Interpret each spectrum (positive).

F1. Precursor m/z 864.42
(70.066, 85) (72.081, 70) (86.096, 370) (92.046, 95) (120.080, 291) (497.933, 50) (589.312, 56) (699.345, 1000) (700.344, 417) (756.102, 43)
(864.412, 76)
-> Fragments with one fitting formula: 86.096 C5H12N+, 72.081 C4H10N+, 70.066 C4H8N+. No confident formula. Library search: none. It comes off at 13.1 min.

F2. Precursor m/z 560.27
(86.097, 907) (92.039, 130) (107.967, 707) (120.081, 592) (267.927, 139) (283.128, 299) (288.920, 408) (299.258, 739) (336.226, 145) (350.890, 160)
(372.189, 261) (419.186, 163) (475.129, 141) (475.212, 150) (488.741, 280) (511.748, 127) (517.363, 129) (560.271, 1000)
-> Fragments with one fitting formula: 120.081 C8H10N+, 86.097 C5H12N+. No confident formula. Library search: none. It comes off at 13.1 min.

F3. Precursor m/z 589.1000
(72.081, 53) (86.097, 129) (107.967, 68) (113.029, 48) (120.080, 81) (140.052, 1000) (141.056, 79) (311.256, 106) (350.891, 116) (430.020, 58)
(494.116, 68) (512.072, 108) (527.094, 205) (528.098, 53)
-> Fragments with one fitting formula: 120.080 C8H10N+, 86.097 C5H12N+, 72.081 C4H10N+. No confident formula. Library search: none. It comes off at 13.1 min.

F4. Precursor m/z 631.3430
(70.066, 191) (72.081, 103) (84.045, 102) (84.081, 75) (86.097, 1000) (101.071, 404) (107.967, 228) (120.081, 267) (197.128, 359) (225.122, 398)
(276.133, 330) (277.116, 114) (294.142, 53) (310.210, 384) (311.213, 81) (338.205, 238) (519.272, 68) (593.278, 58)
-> Fragments with one fitting formula: 120.081 C8H10N+, 101.071 C4H9N2O+, 86.097 C5H12N+, 84.081 C5H10N+, 84.045 C4H6NO+, 72.081 C4H10N+, 70.066 C4H8N+. No confident formula. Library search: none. It comes off at 13.1 min.

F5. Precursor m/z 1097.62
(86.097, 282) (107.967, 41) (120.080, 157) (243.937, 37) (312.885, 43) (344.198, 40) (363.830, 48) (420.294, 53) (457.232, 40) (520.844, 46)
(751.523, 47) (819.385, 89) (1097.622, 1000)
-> Fragments with one fitting formula: 120.080 C8H10N+, 86.097 C5H12N+. No confident formula. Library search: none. It comes off at 13.1 min.

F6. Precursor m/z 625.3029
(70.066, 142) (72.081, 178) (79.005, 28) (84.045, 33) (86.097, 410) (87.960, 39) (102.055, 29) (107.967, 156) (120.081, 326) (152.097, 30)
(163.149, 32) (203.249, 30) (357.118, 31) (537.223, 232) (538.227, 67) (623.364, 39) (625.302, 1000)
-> Fragments with one fitting formula: 163.149 C12H19+, 120.081 C8H10N+, 102.055 C4H8NO2+, 86.097 C5H12N+, 84.045 C4H6NO+, 72.081 C4H10N+, 70.066 C4H8N+. No confident formula. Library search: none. It comes off at 13.1 min.

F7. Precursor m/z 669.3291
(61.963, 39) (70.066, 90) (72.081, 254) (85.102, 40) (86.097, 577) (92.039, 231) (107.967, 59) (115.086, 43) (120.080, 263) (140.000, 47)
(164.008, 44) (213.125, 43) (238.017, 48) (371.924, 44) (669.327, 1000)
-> Fragments with one fitting formula: 115.086 C5H11N2O+, 86.097 C5H12N+, 72.081 C4H10N+, 70.066 C4H8N+. No confident formula. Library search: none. It comes off at 13.1 min.

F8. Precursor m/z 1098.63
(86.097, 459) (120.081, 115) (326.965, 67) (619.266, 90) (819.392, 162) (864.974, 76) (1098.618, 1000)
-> Fragments with one fitting formula: 120.081 C8H10N+, 86.097 C5H12N+. No confident formula. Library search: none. It comes off at 13.1 min.

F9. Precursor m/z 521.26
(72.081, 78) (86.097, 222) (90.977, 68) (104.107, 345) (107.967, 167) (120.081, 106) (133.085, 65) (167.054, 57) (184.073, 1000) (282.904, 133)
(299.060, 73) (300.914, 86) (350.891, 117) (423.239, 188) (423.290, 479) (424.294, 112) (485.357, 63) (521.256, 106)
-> Fragments with one fitting formula: 120.081 C8H10N+, 104.107 C5H14NO+, 86.097 C5H12N+, 72.081 C4H10N+. No confident formula. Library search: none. It comes off at 13.2 min.

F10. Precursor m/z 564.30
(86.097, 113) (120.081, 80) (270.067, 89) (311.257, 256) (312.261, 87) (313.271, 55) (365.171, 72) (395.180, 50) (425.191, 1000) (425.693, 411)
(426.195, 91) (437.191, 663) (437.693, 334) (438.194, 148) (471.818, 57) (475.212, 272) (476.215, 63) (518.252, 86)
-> Fragments with one fitting formula: 120.081 C8H10N+, 86.097 C5H12N+. No confident formula. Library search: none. It comes off at 13.2 min.

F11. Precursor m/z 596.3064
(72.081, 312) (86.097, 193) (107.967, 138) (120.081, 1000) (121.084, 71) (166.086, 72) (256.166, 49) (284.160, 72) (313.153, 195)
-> Fragments with one fitting formula: 120.081 C8H10N+, 86.097 C5H12N+, 72.081 C4H10N+. No confident formula. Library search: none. It comes off at 13.2 min.

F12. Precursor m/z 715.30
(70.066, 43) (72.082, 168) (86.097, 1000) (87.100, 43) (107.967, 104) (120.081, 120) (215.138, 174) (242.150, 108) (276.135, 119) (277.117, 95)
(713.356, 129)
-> Fragments with one fitting formula: 120.081 C8H10N+, 86.097 C5H12N+, 72.082 C4H10N+. No confident formula. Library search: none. It comes off at 13.2 min.

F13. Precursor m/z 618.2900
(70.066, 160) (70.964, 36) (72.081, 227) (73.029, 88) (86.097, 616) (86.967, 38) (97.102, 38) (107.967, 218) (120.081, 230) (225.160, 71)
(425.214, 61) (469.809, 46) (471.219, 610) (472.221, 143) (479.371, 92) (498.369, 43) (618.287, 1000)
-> Fragments with one fitting formula: 120.081 C8H10N+, 97.102 C7H13+, 86.097 C5H12N+, 73.029 C3H5O2+, 72.081 C4H10N+, 70.066 C4H8N+. No confident formula. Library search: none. It comes off at 13.2 min.

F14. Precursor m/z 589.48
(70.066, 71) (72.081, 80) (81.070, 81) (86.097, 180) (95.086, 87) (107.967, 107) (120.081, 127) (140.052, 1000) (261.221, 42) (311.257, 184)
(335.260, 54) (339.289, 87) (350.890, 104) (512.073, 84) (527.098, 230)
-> Fragments with one fitting formula: 120.081 C8H10N+, 95.086 C7H11+, 86.097 C5H12N+, 81.070 C6H9+, 72.081 C4H10N+, 70.066 C4H8N+. No confident formula. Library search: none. It comes off at 13.2 min.

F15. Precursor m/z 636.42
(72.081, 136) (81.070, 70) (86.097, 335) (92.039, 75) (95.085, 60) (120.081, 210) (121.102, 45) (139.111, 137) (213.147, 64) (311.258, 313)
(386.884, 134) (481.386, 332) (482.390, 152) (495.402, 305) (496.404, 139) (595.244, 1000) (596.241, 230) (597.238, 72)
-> Fragments with one fitting formula: 120.081 C8H10N+, 95.085 C7H11+, 86.097 C5H12N+, 81.070 C6H9+, 72.081 C4H10N+. No confident formula. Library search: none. It comes off at 13.2 min.

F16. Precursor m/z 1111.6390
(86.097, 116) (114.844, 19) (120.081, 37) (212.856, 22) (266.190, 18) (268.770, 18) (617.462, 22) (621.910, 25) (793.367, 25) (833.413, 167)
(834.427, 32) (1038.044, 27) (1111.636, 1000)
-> Fragments with one fitting formula: 120.081 C8H10N+, 86.097 C5H12N+. No confident formula. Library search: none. It comes off at 13.2 min.

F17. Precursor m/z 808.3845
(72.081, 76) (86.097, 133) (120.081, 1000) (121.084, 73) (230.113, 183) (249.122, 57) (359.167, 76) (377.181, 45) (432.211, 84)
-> Fragments with one fitting formula: 120.081 C8H10N+, 86.097 C5H12N+, 72.081 C4H10N+. No confident formula. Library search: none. It comes off at 13.2 min.

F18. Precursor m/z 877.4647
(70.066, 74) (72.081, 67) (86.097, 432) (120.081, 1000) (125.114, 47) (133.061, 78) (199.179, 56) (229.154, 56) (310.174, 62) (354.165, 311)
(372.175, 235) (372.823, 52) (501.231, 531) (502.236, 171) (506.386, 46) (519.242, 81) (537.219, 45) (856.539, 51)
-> Fragments with one fitting formula: 120.081 C8H10N+, 86.097 C5H12N+, 72.081 C4H10N+, 70.066 C4H8N+. No confident formula. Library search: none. It comes off at 13.2 min.

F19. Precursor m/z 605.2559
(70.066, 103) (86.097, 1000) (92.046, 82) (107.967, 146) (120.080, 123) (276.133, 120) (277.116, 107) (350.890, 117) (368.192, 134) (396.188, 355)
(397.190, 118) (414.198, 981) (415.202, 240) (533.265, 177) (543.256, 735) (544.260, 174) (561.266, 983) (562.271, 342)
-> Fragments with one fitting formula: 120.080 C8H10N+, 86.097 C5H12N+, 70.066 C4H8N+. No confident formula. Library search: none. It comes off at 13.3 min.

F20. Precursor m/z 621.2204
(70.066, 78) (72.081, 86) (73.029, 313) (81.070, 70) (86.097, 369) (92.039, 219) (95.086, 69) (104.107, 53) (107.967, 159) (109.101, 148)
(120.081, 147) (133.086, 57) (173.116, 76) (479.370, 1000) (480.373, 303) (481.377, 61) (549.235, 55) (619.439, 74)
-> Fragments with one fitting formula: 120.081 C8H10N+, 109.101 C8H13+, 104.107 C5H14NO+, 95.086 C7H11+, 86.097 C5H12N+, 81.070 C6H9+, 73.029 C3H5O2+, 72.081 C4H10N+, 70.066 C4H8N+. No confident formula. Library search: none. It comes off at 13.3 min.

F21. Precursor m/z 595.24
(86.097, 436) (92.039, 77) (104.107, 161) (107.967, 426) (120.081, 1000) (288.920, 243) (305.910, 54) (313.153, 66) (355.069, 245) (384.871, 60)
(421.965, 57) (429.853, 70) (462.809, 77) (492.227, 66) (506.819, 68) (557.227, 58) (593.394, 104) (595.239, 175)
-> Fragments with one fitting formula: 120.081 C8H10N+, 104.107 C5H14NO+, 86.097 C5H12N+. No confident formula. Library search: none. It comes off at 13.3 min.

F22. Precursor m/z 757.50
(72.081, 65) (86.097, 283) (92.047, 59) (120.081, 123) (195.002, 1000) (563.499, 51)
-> Fragments with one fitting formula: 120.081 C8H10N+, 86.097 C5H12N+, 72.081 C4H10N+. No confident formula. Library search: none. It comes off at 13.3 min.

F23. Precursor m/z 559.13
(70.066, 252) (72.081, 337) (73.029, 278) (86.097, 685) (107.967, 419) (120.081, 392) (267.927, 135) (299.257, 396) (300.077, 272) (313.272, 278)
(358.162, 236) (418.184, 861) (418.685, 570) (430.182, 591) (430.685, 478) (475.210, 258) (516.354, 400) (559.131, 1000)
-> Fragments with one fitting formula: 120.081 C8H10N+, 86.097 C5H12N+, 73.029 C3H5O2+, 72.081 C4H10N+, 70.066 C4H8N+. No confident formula. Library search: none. It comes off at 13.3 min.

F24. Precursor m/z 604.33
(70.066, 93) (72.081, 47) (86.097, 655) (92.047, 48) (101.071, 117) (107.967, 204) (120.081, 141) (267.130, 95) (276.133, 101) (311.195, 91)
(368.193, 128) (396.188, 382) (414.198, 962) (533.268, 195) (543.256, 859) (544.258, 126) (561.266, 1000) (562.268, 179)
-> Fragments with one fitting formula: 120.081 C8H10N+, 101.071 C4H9N2O+, 86.097 C5H12N+, 70.066 C4H8N+. No confident formula. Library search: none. It comes off at 13.3 min.

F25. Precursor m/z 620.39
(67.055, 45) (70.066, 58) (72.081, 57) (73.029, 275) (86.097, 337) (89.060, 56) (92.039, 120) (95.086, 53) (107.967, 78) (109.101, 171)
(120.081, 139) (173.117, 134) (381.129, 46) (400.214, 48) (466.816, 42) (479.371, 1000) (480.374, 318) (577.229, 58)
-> Fragments with one fitting formula: 120.081 C8H10N+, 109.101 C8H13+, 95.086 C7H11+, 89.060 C4H9O2+, 86.097 C5H12N+, 73.029 C3H5O2+, 72.081 C4H10N+, 70.066 C4H8N+. No confident formula. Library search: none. It comes off at 13.3 min.

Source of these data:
Source: Nostoc punctiforme
Acquired on: Q Exactive
Preparation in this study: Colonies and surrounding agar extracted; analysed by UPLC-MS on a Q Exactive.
Extract: agar surrounding colonies
Strain: ATCC 29133 (PCC 73102)
Genotype: pks2 knockout
Project: Nostoc punctiforme ATCC 29133
